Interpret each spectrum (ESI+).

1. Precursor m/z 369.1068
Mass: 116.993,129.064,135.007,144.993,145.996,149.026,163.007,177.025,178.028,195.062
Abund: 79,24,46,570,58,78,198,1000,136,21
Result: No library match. Formula candidates: C17H16F3N2O4+ (93% of fragment height). Retention time: 120 s.

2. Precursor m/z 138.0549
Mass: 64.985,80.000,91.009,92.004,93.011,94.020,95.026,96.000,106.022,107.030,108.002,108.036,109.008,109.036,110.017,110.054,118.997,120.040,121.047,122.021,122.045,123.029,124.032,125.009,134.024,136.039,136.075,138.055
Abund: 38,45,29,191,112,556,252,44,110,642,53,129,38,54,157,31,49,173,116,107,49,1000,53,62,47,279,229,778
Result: Tentative composition C7H8NO2+. Much of the strong signal is not assigned to this ion. Retention time: 38 s.

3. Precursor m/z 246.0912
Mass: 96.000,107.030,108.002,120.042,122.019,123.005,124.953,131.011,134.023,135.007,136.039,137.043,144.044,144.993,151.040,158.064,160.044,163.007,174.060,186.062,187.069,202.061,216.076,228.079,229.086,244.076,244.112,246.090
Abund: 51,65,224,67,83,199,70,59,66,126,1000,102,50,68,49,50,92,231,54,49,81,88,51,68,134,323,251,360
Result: Likely calcium adduct ion: CaC9H17N3ONa+. (p = 0.56). Retention time: 107 s.

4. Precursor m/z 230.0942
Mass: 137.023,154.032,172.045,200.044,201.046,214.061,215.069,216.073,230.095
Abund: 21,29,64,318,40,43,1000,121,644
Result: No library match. Formula candidates: C12H12N3O2+ (48% of fragment height). Retention time: 46 s.

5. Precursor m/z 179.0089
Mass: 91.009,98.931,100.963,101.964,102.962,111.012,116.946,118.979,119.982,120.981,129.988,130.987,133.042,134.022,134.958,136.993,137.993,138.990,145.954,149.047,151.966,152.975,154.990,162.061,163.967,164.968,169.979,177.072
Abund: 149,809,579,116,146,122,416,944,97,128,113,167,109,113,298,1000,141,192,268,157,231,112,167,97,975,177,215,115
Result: Likely inorganic or metal-containing ion. (p = 0.80). Retention time: 12 s.

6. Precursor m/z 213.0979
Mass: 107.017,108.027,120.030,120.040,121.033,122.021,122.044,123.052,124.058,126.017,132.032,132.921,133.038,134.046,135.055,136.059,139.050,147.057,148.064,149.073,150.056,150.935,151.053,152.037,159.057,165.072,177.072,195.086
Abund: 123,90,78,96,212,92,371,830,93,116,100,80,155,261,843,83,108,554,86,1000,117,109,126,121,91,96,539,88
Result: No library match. Formula: undetermined. By mass alone: 139.050 C6H7N2O2+. Retention time: 68 s.

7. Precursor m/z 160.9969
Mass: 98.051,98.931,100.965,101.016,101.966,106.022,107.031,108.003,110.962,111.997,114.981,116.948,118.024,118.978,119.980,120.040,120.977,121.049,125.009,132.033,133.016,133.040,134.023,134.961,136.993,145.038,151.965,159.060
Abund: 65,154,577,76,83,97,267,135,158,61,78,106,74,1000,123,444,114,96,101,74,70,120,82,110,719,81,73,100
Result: Likely inorganic or metal-containing ion. A better scan would help confirm this. (p = 0.77). Retention time: 24 s.

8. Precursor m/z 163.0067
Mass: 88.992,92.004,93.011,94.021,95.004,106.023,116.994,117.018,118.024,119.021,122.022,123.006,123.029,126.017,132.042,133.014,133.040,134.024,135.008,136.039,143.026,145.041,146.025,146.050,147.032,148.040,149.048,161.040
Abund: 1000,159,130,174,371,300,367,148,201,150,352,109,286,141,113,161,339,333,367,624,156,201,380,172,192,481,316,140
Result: Likely metal adduct ion. (p = 0.54). Retention time: 74 s.

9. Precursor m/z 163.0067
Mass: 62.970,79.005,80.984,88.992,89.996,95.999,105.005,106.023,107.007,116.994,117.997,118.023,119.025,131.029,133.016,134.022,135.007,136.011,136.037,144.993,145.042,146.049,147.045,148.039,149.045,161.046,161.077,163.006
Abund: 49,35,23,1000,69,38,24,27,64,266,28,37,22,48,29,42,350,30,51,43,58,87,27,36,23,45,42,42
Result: Likely metal adduct ion. (p = 0.52). Retention time: 114 s.

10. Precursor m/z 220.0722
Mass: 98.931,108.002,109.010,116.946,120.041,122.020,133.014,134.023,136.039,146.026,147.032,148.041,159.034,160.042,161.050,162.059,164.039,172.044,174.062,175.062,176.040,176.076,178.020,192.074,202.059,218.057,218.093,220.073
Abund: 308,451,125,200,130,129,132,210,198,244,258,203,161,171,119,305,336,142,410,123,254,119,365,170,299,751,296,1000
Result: Likely formula C10H9N3O3 ([M+H]+, ion C10H10N3O3+). Much of the strong signal is not assigned to this ion. Retention time: 67 s.

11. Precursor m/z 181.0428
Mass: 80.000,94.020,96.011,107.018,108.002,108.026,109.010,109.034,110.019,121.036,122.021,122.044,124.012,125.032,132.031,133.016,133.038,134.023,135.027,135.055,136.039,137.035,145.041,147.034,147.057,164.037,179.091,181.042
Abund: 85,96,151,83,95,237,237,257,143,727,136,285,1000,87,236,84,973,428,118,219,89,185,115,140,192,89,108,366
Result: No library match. Formula: undetermined. Losses from the precursor: CH4S to 133.038. Retention time: 65 s.

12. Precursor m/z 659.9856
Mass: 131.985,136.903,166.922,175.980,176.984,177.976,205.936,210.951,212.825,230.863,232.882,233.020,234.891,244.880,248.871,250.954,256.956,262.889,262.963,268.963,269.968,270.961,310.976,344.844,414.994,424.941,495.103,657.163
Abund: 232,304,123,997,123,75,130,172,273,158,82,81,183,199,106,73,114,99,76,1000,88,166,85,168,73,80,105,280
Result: Likely inorganic or metal-containing ion. (p = 0.80). Retention time: 15 s.

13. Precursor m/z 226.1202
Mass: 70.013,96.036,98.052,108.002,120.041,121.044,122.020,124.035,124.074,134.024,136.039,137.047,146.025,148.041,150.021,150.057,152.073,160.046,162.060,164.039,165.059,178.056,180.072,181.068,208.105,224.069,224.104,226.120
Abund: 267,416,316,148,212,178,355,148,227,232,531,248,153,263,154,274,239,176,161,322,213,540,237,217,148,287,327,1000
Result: Tentative composition C10H16N3O3+. Much of the strong signal is not assigned to this ion. Retention time: 39 s.

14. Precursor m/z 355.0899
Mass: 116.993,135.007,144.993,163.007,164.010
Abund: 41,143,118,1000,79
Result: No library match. Formula candidates: C16H14F3N2O4+ (96% of fragment height). Retention time: 41 s.

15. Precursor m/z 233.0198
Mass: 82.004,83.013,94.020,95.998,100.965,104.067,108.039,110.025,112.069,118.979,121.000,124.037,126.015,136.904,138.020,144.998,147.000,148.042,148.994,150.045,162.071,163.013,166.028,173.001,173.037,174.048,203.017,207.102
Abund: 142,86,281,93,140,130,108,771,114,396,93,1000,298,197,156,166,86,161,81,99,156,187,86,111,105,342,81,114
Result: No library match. Formula: undetermined. By mass alone: 110.025 C5H4NO2+, 83.013 C4H3O2+. Retention time: 20 s.

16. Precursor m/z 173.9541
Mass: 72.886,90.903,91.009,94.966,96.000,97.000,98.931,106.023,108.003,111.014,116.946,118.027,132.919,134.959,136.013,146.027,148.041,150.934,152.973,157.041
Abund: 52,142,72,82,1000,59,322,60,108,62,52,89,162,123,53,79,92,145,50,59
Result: Likely inorganic or metal-containing ion. A better scan would help confirm this. (p = 0.75). Retention time: 7 s.

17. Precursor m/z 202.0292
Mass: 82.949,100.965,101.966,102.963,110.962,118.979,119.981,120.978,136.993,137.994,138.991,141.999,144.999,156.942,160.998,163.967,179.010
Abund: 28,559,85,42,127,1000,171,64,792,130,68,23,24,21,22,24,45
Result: Likely inorganic or metal-containing ion. (p = 0.80). Retention time: 13 s.

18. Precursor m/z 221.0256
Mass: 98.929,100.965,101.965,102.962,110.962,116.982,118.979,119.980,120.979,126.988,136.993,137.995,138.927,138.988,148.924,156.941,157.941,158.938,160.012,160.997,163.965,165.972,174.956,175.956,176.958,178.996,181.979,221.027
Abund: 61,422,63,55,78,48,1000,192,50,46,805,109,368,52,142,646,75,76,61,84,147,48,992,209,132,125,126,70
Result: Likely inorganic or metal-containing ion. (p = 0.80). Retention time: 13 s.

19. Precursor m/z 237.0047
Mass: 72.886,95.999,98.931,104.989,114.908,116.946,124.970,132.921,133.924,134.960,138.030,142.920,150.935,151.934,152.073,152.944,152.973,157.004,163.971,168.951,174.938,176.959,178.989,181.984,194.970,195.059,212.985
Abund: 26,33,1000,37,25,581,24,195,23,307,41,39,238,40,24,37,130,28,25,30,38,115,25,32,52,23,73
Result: Likely inorganic or metal-containing ion. (p = 0.80). Retention time: 10 s.

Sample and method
Organisms in the study include: Paenibacillus peoriae KCTC 3763, Pseudomonas fluorescens
Mass spectrometer: impact HD
Extract: 50% methanol in water
Material: ground coffee culture extract
Time: day 1
Dataset: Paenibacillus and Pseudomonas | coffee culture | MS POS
